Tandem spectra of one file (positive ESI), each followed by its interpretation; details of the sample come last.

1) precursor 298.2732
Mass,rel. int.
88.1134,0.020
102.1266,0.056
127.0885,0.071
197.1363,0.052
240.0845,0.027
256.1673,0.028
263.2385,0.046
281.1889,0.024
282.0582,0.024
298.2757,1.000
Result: Low-mass fragments fit 102.1266 C6H16N+, 88.1134 C5H14N+. Elutes at 1.8 min.

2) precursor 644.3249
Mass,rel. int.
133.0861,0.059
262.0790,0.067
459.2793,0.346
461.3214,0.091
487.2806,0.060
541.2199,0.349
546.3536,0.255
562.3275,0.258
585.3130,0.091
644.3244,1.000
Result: Unassigned. Elutes at 2.3 min.

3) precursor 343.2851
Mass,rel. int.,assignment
95.0917,0.278,
149.1298,0.144,
163.0771,0.269,
163.1443,0.126,
247.2470,0.327,
256.1637,0.303,
265.2509,0.618,C18H33O+ (C2H6O3 lost)
282.9832,0.141,
283.2637,1.000,C18H35O2+ (C2H4O2 lost)
343.2836,0.238,precursor
Result: Tentative composition C20H39O4+. Elutes at 1.5 min.
Structure candidates for C20H38O4 [M+H]+, most likely first: 12-acetyloxyoctadecanoic acid, CCCCCCC(CCCCCCCCCCC(=O)O)OC(C)=O (20%); 3-Acetoxystearic acid, CCCCCCCCCCCCCCCC(CC(=O)O)OC(C)=O (17%); 18-acetyloxyoctadecanoic acid, CC(=O)OCCCCCCCCCCCCCCCCCC(=O)O (7%); 3-acetyloxy-16-methylheptadecanoic acid, CC(=O)OC(CCCCCCCCCCCCC(C)C)CC(=O)O (6%); 2,2-dihydroxyethyl (Z)-octadec-9-enoate, CCCCCCCCC=CCCCCCCCC(=O)OCC(O)O (6%); not listed (44%)

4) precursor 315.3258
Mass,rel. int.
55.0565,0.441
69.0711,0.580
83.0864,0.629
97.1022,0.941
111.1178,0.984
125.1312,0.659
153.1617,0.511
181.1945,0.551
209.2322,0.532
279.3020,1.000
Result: Mass differences fit 2 H2O to 279.3020. Low-mass fragments fit 111.1178 C8H15+, 97.1022 C7H13+, 83.0864 C6H11+, 69.0711 C5H9+. Elutes at 2.6 min.

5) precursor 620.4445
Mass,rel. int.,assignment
88.1131,0.077,
121.0640,0.058,C8H9O+
133.0862,0.240,C6H13O3+
177.1120,0.126,C8H17O4+
233.1871,0.086,
277.2148,0.315,C18H29O2+
303.2319,0.081,C20H31O2+
491.2903,0.059,
603.3375,0.065,
603.4093,1.000,C32H59O10+ (NH3 lost)
Result: Tentatively Igepal CA, CC(C)(C)CC(C)(C)c1ccc(OCCOCCOCCOCCOCCOCCOCCOCCOCCO)cc1 (C32H58O10, [M+NH4]+). Class: Benzene and substituted derivatives. Elutes at 1.0 min.
Structure candidates for C32H58O10 [M+NH4]+, most likely first: Igepal CA, CC(C)(C)CC(C)(C)c1ccc(OCCOCCOCCOCCOCCOCCOCCOCCOCCO)cc1 (56%); CCCCCCCCc1ccc(OCCOCCOCCOCCOCCOCCOCCOCCOCCO)cc1 (13%); not listed (31%)

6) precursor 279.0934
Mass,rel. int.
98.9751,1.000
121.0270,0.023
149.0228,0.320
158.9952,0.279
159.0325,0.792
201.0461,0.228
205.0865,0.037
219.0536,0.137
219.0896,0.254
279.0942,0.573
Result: Reads as metal adduct ion. Elutes at 2.2 min.

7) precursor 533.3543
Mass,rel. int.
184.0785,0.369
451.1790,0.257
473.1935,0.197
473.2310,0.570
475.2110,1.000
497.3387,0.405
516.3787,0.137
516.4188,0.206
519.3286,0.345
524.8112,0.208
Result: No annotation. Elutes at 1.5 min.

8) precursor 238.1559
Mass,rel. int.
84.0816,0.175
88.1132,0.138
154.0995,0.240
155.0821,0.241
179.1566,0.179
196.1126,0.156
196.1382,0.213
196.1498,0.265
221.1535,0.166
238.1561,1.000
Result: Low-mass fragments fit 88.1132 C5H14N+, 84.0816 C5H10N+. Elutes at 1.1 min.

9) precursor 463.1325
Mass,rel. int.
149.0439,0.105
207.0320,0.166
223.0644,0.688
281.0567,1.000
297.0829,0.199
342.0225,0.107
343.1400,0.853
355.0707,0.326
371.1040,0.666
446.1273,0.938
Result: Reads as siloxane background ion. This scan alone may not settle the call. Elutes at 2.2 min.

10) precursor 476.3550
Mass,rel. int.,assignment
117.0540,0.052,C5H9O3+
159.0665,0.022,
265.2533,0.030,
296.2029,0.019,
339.2903,0.156,C21H39O3+
381.3003,1.000,C23H41O4+ (C2H9NO3 lost)
399.3101,0.079,C23H43O5+ (C2H7NO2 lost)
441.3196,0.270,C25H45O6+ (H2O + NH3 lost)
459.3310,0.090,C25H47O7+ (NH3 lost)
476.3578,0.135,precursor
Result: Tentative composition C25H50NO7+. Elutes at 2.3 min.

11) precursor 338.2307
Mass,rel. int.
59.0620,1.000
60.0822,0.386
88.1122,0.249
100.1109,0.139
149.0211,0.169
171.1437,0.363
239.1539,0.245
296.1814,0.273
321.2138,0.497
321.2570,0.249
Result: Mass differences fit C3H6 to 296.1814. Low-mass fragments fit 100.1109 C6H14N+, 88.1122 C5H14N+. Elutes at 1.1 min.

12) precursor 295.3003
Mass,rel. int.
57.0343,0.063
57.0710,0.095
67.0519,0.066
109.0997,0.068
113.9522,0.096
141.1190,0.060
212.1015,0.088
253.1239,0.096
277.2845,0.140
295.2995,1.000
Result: Low-mass fragments fit 57.0710 C4H9+, 57.0343 C3H5O+. Elutes at 2.7 min.

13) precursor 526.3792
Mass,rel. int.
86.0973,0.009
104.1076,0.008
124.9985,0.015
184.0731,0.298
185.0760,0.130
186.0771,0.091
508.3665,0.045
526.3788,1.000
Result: Tentative composition C26H55NO7P+. Class: Glycerophospholipids. The selected precursor is its M+2 isotope peak. Elutes at 2.2 min.

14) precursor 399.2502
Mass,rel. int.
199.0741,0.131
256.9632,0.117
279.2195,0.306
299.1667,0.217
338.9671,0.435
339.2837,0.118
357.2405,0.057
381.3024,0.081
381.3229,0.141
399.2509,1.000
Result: Tentative composition C18H40O7P+. Elutes at 2.2 min.

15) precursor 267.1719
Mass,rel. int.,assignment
98.9840,1.000,H4O4P+
141.0610,0.040,
155.0459,0.234,C4H12O4P+
184.1795,0.030,
207.0455,0.032,
211.1088,0.296,C8H20O4P+ (piece *OP(=O)(OCCCC)OCCCC)
225.1041,0.050,
225.1338,0.067,
249.2257,0.044,
267.1734,0.620,precursor
Result: Likely Tributyl phosphate, CCCCOP(=O)(OCCCC)OCCCC (C12H27O4P, [M+H]+). Class: Organic phosphoric acids and derivatives. This scan alone may not settle the call. Elutes at 1.1 min.
Structure candidates for C12H27O4P [M+H]+, most likely first: Tributyl phosphate, CCCCOP(=O)(OCCCC)OCCCC (71%); Triisobutyl phosphate, CC(C)COP(=O)(OCC(C)C)OCC(C)C (5%); not listed (24%)

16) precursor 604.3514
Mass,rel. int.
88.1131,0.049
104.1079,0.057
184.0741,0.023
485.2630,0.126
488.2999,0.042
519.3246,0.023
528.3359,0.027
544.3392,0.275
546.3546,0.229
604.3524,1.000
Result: Low-mass fragments fit 104.1079 C5H14NO+, 88.1131 C5H14N+. Candidate ion formulas, none certain: C33H50NO9+ (score 0.25, explains 88%). Elutes at 1.8 min.

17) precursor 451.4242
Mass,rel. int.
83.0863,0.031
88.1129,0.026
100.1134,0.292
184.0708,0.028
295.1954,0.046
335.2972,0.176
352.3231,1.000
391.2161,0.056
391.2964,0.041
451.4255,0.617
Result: Low-mass fragments fit 100.1134 C6H14N+. Candidate ion formulas, none certain: C28H55N2O2+ (score 0.17, explains 44%). Elutes at 2.1 min.

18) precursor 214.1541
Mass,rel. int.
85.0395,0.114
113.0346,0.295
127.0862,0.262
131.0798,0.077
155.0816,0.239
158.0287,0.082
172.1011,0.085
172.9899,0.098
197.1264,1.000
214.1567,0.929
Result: Mass differences fit NH3 to 197.1264. Low-mass fragments fit 85.0395 C3H5N2O+. Candidate ion formulas, none certain: C8H21N3NaO2+ (score 0.18, explains 54%). Elutes at 1.1 min.

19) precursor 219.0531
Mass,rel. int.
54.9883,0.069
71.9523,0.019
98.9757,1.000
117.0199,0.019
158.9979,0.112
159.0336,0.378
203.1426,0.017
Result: Reads as metal adduct ion. Elutes at 2.2 min.

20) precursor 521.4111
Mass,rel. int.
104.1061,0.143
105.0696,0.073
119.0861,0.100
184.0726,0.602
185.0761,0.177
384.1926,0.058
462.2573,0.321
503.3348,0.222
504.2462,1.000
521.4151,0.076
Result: Low-mass fragments fit 119.0861 C9H11+, 105.0696 C8H9+, 104.1061 C5H14NO+. Elutes at 1.7 min.

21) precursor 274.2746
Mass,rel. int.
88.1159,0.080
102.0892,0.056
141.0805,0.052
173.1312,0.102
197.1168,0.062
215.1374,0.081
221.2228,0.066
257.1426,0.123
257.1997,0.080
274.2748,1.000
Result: Tentative composition C16H36NO2+. This scan alone may not settle the call. Elutes at 2.2 min.

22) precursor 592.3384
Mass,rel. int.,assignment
104.1067,0.030,C5H14NO+
146.9810,0.018,C2H5NaO4P+
387.2934,0.018,
409.2739,0.026,
459.2570,0.022,
475.2248,0.024,
518.3245,0.051,
533.2639,0.367,C27H43NaO7P+ (C3H9N lost)
534.2924,0.059,C27H46NNaO6P+ (C3H6O lost)
592.3369,1.000,precursor
Result: C30H52NNaO7P+; most likely C30H52NO7P as [M+Na]+. No structure assigned. Class: Glycerophospholipids. Elutes at 1.5 min.

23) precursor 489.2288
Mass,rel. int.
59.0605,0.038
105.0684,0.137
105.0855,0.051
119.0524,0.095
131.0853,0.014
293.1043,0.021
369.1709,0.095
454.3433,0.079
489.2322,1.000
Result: Low-mass fragments fit 131.0853 C10H11+, 59.0605 C2H7N2+. Elutes at 1.5 min.

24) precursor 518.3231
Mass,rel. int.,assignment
86.0967,0.008,
104.1068,0.006,
146.9812,0.080,C2H5NaO4P+
257.2480,0.005,
313.2736,0.121,C19H37O3+
459.2490,0.348,C21H41NaO7P+ (C3H9N lost)
518.3221,1.000,precursor
Result: Tentatively the lipid LPC 16:0 (C24H50NO7P, [M+Na]+). Elutes at 1.4 min.

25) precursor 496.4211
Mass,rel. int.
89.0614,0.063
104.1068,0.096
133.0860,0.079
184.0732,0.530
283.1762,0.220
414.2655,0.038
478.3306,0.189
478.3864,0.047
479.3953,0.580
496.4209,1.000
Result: Mass differences fit NH3 to 479.3953. Low-mass fragments fit 104.1068 C5H14NO+. Elutes at 2.6 min.

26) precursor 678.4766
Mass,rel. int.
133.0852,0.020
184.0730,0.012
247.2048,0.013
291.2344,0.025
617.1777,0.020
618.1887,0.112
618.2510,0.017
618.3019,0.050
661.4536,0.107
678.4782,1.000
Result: Tentative composition C35H68NO11+. This scan alone may not settle the call. Elutes at 1.2 min.

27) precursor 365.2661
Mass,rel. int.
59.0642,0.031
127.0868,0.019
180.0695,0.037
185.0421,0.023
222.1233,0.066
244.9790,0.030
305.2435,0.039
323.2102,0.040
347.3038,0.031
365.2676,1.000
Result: Mass differences fit C2H4O2 to 305.2435. Elutes at 1.5 min.

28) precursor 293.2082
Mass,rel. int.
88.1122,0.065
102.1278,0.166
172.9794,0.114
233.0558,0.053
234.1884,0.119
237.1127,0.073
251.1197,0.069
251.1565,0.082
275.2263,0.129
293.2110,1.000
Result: Tentative composition C16H30NaO3+. This ion alone may not settle the call. Elutes at 2.2 min.

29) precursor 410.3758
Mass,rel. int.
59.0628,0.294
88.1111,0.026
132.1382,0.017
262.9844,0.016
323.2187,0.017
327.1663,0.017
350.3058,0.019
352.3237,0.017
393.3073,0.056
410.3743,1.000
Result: Low-mass fragments fit 132.1382 C7H18NO+, 88.1111 C5H14N+. Elutes at 2.1 min.

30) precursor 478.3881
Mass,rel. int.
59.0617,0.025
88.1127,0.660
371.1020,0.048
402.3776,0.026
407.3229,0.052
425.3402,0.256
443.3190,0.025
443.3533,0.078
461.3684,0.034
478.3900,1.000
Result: Low-mass fragments fit 88.1127 C5H14N+. Candidate ion formulas, none certain: C29H52NO4+ (score 0.45, explains 55%). Elutes at 1.7 min.

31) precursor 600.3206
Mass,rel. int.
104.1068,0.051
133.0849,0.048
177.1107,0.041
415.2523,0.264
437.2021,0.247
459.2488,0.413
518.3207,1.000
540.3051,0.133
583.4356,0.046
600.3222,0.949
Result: Low-mass fragments fit 104.1068 C5H14NO+. Candidate ion formulas, none certain: C33H46NO9+ (score 0.15, explains 86%). Elutes at 1.5 min.

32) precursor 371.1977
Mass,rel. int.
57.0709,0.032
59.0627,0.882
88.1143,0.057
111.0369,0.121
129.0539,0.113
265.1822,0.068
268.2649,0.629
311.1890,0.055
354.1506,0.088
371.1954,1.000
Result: Tentative composition C19H32O5P+. This scan alone may not settle the call. Elutes at 1.0 min.

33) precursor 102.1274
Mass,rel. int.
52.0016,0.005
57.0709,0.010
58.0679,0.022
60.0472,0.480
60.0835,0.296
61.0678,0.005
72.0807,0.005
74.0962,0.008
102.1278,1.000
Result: Tentative composition C6H16N+. Elutes at 2.2 min.

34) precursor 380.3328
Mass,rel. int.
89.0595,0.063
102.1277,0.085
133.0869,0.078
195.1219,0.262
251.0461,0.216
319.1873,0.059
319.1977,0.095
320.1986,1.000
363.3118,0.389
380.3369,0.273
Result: Low-mass fragments fit 102.1277 C6H16N+, 89.0595 C4H9O2+. Elutes at 1.9 min.

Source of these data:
Sample origin: Rattus norvegicus
Sample metadata: material: plasma; method: RP LC-QTOF
Data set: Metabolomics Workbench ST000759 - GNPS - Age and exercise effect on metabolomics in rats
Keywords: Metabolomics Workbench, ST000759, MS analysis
